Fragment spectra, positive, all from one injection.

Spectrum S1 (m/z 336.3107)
81.0704 202 C6H9+
83.0860 84 C6H11+
85.1017 209 C6H13+
89.0602 999
93.0713 101
95.0859 244 C7H11+
97.1015 98 C7H13+
105.0714 78
107.0858 116 C8H11+
109.1015 143 C8H13+
119.0857 90 C9H11+
121.1030 88
123.0805 108
125.0977 72
133.0859 278
133.1010 74 C10H13+
135.1170 90 C10H15+
151.0964 656 C6H15O4+
291.1951 300
296.2585 69
319.2287 104
319.2868 227
Identity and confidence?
Tentatively Triethylene Glycol Monododecyl Ether, CCCCCCCCCCCCOCCOCCOCCO or a related isomer (C18H38O4, [M+NH4]+). Class: Organooxygen compounds. Estimated probability 0.66. It comes off at 325 s.
Candidates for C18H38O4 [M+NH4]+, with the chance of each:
  Triethylene Glycol Monododecyl Ether, CCCCCCCCCCCCOCCOCCOCCO (0.66)
  none of these (0.34)

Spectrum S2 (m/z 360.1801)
105.0338 410 C7H5O+
106.0371 35
163.0752 999 C10H11O2+
164.0785 135
Annotation?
Tentatively Di(propylene glycol) dibenzoate, CC(COCC(C)OC(=O)c1ccccc1)OC(=O)c1ccccc1 (C20H22O5, [M+NH4]+). Class: Benzene and substituted derivatives. Estimated probability 0.63. It comes off at 323 s.
Candidates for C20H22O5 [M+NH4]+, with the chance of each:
  Di(propylene glycol) dibenzoate, CC(COCC(C)OC(=O)c1ccccc1)OC(=O)c1ccccc1 (0.63)
  2-(2-benzoyloxypropoxy)propyl benzoate, CC(COC(=O)c1ccccc1)OCC(C)OC(=O)c1ccccc1 (0.14)
  2-(1-benzoyloxypropan-2-yloxy)propyl benzoate, CC(COC(=O)c1ccccc1)OC(C)COC(=O)c1ccccc1 (0.06)
  3-(3-benzoyloxypropoxy)propyl benzoate, O=C(OCCCOCCCOC(=O)c1ccccc1)c1ccccc1 (0.04)
  none of these (0.13)

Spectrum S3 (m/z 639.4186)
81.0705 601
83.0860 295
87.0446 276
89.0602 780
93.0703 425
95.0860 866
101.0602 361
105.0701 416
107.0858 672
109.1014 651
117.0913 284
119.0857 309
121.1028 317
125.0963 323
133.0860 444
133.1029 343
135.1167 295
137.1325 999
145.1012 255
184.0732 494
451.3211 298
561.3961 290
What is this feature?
Low-mass fragments fit 145.1012 C11H13+, 137.1325 C10H17+, 135.1167 C10H15+, 133.0860 C6H13O3+, 119.0857 C9H11+, 117.0913 C6H13O2+, 109.1014 C8H13+, 107.0858 C8H11+, 105.0701 C8H9+, 101.0602 C5H9O2+, 95.0860 C7H11+, 93.0703 C7H9+, 89.0602 C4H9O2+, 83.0860 C6H11+. Often a marker: 133.0860 (polyethylene glycol unit), 89.0602 (polyethylene glycol unit); isomers are possible. It comes off at 325 s.

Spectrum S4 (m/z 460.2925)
85.1017 164 C6H13+
87.0445 24
89.0602 966 C4H9O2+
90.0634 44
95.0859 21
97.1015 33
99.1171 24
107.0706 75 C4H11O3+
107.0856 21
109.1014 23
111.1171 21
133.0859 468 C6H13O3+
134.0892 37
151.0965 60 C6H15O4+
177.1120 135 C8H17O4+
195.1226 403 C8H19O5+
196.1259 44
257.2470 48 C16H33O2+
363.3101 999 C20H43O5+ loss of H3NO3S
364.3134 278
365.3163 29
447.3456 27
Which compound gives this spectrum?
C20H46NO8S+; most likely C20H42O8S as [M+NH4]+. No structure assigned. This scan alone may not settle the call. Estimated probability 0.82. It comes off at 325 s.
Candidates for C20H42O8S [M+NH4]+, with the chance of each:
  CCCCCCCCCCCCOCCOCCOCCOCCOS(=O)(=O)O (0.44)
  none of these (0.56)

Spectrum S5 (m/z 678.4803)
81.0704 107 C6H9+
85.1017 198 C6H13+
87.0446 236 C4H7O2+
89.0602 999 C4H9O2+
93.0703 90 C7H9+
95.0859 129 C7H11+
107.0858 137 C8H11+
109.1015 123 C8H13+
119.0857 83 C9H11+
121.0650 170 C8H9O+
121.1013 79
125.0962 95
131.0703 95 C6H11O3+
133.0860 683 C6H13O3+
147.0805 103 C10H11O+
149.0961 87 C10H13O+
163.1114 83 C11H15O+
165.0911 109 C10H13O2+
177.1123 208 C8H17O4+
247.2053 208 C17H27O+
291.2317 258 C19H31O2+
661.4517 102 C35H65O11+ loss of NH3
Best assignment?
Tentatively CCCCCCCCCc1ccc(OCCOCCOCCOCCOCCOCCOCCOCCOCCOCCO)cc1 or a related isomer (C35H64O11, [M+NH4]+). Estimated probability 0.52. It comes off at 325 s.
Candidates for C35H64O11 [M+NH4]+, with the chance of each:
  CCCCCCCCCc1ccc(OCCOCCOCCOCCOCCOCCOCCOCCOCCOCCO)cc1 (0.17)
  CCCCCCC(C)(C)c1ccc(OCCOCCOCCOCCOCCOCCOCCOCCOCCOCCO)cc1 (0.14)
  CC(C)CC(C)CC(C)c1ccc(OCCOCCOCCOCCOCCOCCOCCOCCOCCOCCO)cc1 (0.06)
  none of these (0.63)

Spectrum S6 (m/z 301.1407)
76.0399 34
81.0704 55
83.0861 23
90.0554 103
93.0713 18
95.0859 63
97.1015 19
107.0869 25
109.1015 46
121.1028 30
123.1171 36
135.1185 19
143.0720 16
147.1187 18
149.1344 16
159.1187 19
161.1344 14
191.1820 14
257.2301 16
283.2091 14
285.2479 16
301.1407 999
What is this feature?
Best ion formula, uncertain: C16H22NaO4+. This scan alone may not settle the call. It comes off at 326 s.

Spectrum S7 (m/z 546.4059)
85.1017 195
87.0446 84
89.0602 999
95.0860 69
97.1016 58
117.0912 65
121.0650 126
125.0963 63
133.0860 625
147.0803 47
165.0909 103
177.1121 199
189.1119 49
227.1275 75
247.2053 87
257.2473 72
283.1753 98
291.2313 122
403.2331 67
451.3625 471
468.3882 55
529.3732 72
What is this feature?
Low-mass fragments fit 133.0860 C6H13O3+, 121.0650 C8H9O+, 117.0912 C6H13O2+, 97.1016 C7H13+, 95.0860 C7H11+, 89.0602 C4H9O2+. Often a marker: 133.0860 (polyethylene glycol unit), 89.0602 (polyethylene glycol unit); isomers are possible. It comes off at 328 s.

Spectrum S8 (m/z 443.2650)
81.0704 77 C6H9+
83.0861 61 C6H11+
85.1017 156 C6H13+
89.0602 999 C4H9O2+
90.0635 47
93.0703 55 C7H9+
95.0496 45 C6H7O+
95.0869 91
97.0654 41 C6H9O+
97.1015 60 C7H13+
99.0444 63 C5H7O2+
107.0705 80 C4H11O3+
107.0858 74 C8H11+
109.1015 70 C8H13+
121.1013 57
125.0963 50
133.0859 433 C6H13O3+
151.0985 52
177.1120 100 C8H17O4+
195.1225 315 C8H19O5+
363.3099 312
364.3137 90
Which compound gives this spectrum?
Best ion formula, uncertain: C23H39O8+. Possibly formed in the source. Estimated probability 0.62. It comes off at 326 s.

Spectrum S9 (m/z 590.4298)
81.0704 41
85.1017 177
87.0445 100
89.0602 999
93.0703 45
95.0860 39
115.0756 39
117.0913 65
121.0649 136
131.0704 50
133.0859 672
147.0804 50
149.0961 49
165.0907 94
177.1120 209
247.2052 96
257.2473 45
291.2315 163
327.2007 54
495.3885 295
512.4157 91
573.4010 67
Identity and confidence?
Low-mass fragments fit 133.0859 C6H13O3+, 121.0649 C8H9O+, 117.0913 C6H13O2+, 89.0602 C4H9O2+, 87.0445 C4H7O2+. Often a marker: 133.0859 (polyethylene glycol unit), 89.0602 (polyethylene glycol unit); isomers are possible. It comes off at 328 s.

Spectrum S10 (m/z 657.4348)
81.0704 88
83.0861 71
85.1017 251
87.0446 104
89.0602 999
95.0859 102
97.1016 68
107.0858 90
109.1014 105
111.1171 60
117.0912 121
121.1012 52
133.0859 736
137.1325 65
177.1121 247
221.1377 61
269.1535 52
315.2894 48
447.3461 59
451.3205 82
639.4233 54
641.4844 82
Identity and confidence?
Ranked ion formulas (unconfirmed): C39H61O8+ (78% of fragment height). The first would be C39H60O8 as [M+H]+. Under C39H61O8+: peaks explained: 451.3205 C30H43O3+, 447.3461 C28H47O4+, 315.2894 C19H39O3+, 269.1535 C18H21O2+, 137.1325 C10H17+, 117.0912 C6H13O2+, 111.1171 C8H15+, 109.1014 C8H13+, 107.0858 C8H11+, 97.1016 C7H13+, 95.0859 C7H11+, 87.0446 C4H7O2+, 85.1017 C6H13+, 83.0861 C6H11+, 81.0704 C6H9+. It comes off at 328 s.

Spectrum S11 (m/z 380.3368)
81.0704 110 C6H9+
85.1017 205 C6H13+
89.0602 999
93.0703 92 C7H9+
95.0859 146 C7H11+
97.1016 69 C7H13+
107.0705 61 C4H11O3+
107.0859 105 C8H11+
109.1015 165 C8H13+
119.0857 58 C9H11+
121.1015 81
133.0859 455
135.1169 66 C10H15+
147.1167 54 C11H15+
151.0985 58
177.1121 112
195.1226 443 C8H19O5+
203.1799 52 C15H23+
209.1172 125
339.1639 83
363.3102 448 C20H43O5+ loss of NH3
364.3131 130
Best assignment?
[M+NH4]+ of C20H42O5; probably 3,6,9,12-Tetraoxatetracosan-1-ol, CCCCCCCCCCCCOCCOCCOCCOCCO or a near isomer. Class: Organooxygen compounds. Estimated probability 0.78. It comes off at 326 s.
Candidates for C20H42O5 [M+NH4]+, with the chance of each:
  3,6,9,12-Tetraoxatetracosan-1-ol, CCCCCCCCCCCCOCCOCCOCCOCCO (0.78)
  2-[2-[2-[2-(3-methylundecoxy)ethoxy]ethoxy]ethoxy]ethanol, CCCCCCCCC(C)CCOCCOCCOCCOCCO (0.06)
  none of these (0.16)

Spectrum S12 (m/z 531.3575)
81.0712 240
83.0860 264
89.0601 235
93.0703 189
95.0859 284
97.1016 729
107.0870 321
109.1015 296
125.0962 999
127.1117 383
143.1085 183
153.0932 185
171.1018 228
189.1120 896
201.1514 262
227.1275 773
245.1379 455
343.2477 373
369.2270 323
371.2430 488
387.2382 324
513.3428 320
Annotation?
Low-mass fragments fit 171.1018 C9H15O3+, 127.1117 C8H15O+, 109.1015 C8H13+, 97.1016 C7H13+, 95.0859 C7H11+, 93.0703 C7H9+, 89.0601 C4H9O2+, 83.0860 C6H11+. Often a marker: 89.0601 (polyethylene glycol unit); isomers are possible. It comes off at 322 s.

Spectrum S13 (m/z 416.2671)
81.0704 68 C6H9+
85.1017 168 C6H13+
89.0602 999 C4H9O2+
90.0634 52
95.0859 66 C7H11+
107.0705 63 C4H11O3+
109.1015 57 C8H13+
123.0077 56
133.0859 383 C6H13O3+
141.0181 242 C6H5O4+
151.0964 951 C6H15O4+
152.0996 77
159.0286 202 C6H7O5+
169.0129 261
187.0235 523
215.0182 246
243.0862 61
257.2474 46 C16H33O2+
271.0808 227
299.1482 48
319.2838 862 C18H39O4+ loss of H3NO3S
320.2871 238
Best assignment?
Tentatively 2-[2-(2-dodecoxyethoxy)ethoxy]ethyl hydrogen sulfate, CCCCCCCCCCCCOCCOCCOCCOS(=O)(=O)O or a related isomer (C18H38O7S, [M+NH4]+). Estimated probability 0.60. It comes off at 324 s.
Candidates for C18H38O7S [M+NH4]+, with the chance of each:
  2-[2-(2-dodecoxyethoxy)ethoxy]ethyl hydrogen sulfate, CCCCCCCCCCCCOCCOCCOCCOS(=O)(=O)O (0.60)
  none of these (0.40)

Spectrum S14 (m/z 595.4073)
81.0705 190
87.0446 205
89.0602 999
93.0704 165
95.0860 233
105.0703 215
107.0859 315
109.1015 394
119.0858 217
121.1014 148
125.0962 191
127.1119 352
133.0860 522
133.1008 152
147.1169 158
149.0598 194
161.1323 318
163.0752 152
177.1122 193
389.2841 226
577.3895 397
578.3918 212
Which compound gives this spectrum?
Low-mass fragments fit 161.1323 C12H17+, 147.1169 C11H15+, 133.1008 C10H13+, 133.0860 C6H13O3+, 127.1119 C8H15O+, 119.0858 C9H11+, 109.1015 C8H13+, 107.0859 C8H11+, 105.0703 C8H9+, 95.0860 C7H11+, 89.0602 C4H9O2+, 87.0446 C4H7O2+. Often a marker: 133.0860 (polyethylene glycol unit), 89.0602 (polyethylene glycol unit); isomers are possible. It comes off at 323 s.

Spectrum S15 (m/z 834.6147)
83.0861 29
85.1017 240 C6H13+
87.0445 167 C4H7O2+
89.0602 999 C4H9O2+
90.0634 43
97.1016 33
99.1172 41 C7H15+
111.1170 34
113.1326 31
117.0912 130 C6H13O2+
131.0703 57 C6H11O3+
133.0859 650 C6H13O3+
134.0893 46
161.1171 36
175.0966 32
177.1120 211 C8H17O4+
183.2104 30
221.1379 48 C10H21O5+
315.2888 29
447.3459 44 C28H47O4+
737.4999 54
834.6179 31 C41H88NO15+ (precursor)
Annotation?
Tentatively CCCCCCCCCCCCCOCCOCCOCCOCCOCCOCCOCCOCCOCCOCCOCCOCCOCCOCCO or a related isomer (C41H84O15, [M+NH4]+). Class: Organooxygen compounds. Estimated probability 0.51. It comes off at 328 s.
Candidates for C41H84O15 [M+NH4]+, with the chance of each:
  CCCCCCCCCCCCCOCCOCCOCCOCCOCCOCCOCCOCCOCCOCCOCCOCCOCCOCCO (0.37)
  CC(C)CCCCCCCCCCOCCOCCOCCOCCOCCOCCOCCOCCOCCOCCOCCOCCOCCOCCO (0.05)
  none of these (0.58)

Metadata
Listed for the study as a whole: Homo sapiens, environmental samples
Mass spectrometer: Orbitrap (Q-Exactive)
Study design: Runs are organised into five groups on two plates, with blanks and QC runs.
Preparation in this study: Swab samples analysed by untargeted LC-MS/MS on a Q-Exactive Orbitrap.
This injection: material: swab
